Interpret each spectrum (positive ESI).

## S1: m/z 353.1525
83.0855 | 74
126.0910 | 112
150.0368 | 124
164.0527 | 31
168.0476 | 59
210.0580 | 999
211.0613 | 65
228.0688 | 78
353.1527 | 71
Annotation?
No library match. Candidate ion formulas, none certain: C17H25N2O4S+ 0.75. Top candidate: [M+H]+ of C17H24N2O4S. Under C17H25N2O4S+: main product ions: 228.0688 C10H14NO3S+, 210.0580 C10H12NO2S+, 168.0476 C8H10NOS+, 150.0368 C8H8NS+, 126.0910 C7H12NO+, 83.0855 C6H11+. RT = 235 s

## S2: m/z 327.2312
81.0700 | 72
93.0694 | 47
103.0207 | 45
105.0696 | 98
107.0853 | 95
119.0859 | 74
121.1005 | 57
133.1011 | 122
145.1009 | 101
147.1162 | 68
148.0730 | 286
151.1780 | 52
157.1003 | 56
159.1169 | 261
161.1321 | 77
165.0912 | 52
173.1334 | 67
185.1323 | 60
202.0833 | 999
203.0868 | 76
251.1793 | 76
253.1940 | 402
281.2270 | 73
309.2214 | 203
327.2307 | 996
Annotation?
The ion is C22H31O2+. RT = 250 s

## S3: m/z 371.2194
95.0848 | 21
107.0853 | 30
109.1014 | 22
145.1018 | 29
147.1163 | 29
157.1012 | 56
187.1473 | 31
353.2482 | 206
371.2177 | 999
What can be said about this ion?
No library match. No formula scored well. Fragments with one fitting formula: 157.1012 C12H13+, 147.1163 C11H15+, 109.1014 C8H13+, 107.0853 C8H11+, 95.0848 C7H11+. RT = 252 s

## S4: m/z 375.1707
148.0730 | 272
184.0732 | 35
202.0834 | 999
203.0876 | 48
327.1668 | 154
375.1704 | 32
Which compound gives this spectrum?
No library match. Candidate ion formulas, none certain: C18H28N2NaO3S+ 0.10. Precursor loses CH4S to 327.1668. RT = 258 s

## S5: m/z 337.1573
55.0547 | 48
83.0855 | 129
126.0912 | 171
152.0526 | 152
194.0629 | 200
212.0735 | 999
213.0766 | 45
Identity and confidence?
Ion formula probably C17H25N2O3S+. (p = 0.65). RT = 243 s.
Peak formulas, by exact mass: 212.0735 = C10H14NO2S+; 194.0629 = C10H12NOS+; 152.0526 = C8H10NS+; 126.0912 = C7H12NO+; 83.0855 = C6H11+; 55.0547 = C4H7+

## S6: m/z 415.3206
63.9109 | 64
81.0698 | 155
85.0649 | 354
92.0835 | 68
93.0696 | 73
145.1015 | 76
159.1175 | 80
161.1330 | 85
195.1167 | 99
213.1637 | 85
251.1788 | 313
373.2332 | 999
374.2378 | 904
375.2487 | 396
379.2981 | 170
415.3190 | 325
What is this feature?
Ion formula probably C27H43O3+. A better scan would help confirm this. Some main peaks are unassigned, so the spectrum may be mixed. RT = 272 s

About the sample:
Organism or sample type: Rattus norvegicus
Mass spectrometer: Q Exactive
Method: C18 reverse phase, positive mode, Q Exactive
Material: cecum
Setting: site MI
Extract: 50% MeOH
Dataset: CMI - SEED - Cecum Metabolomics
Keywords: rat, cecum, SEED, CMI
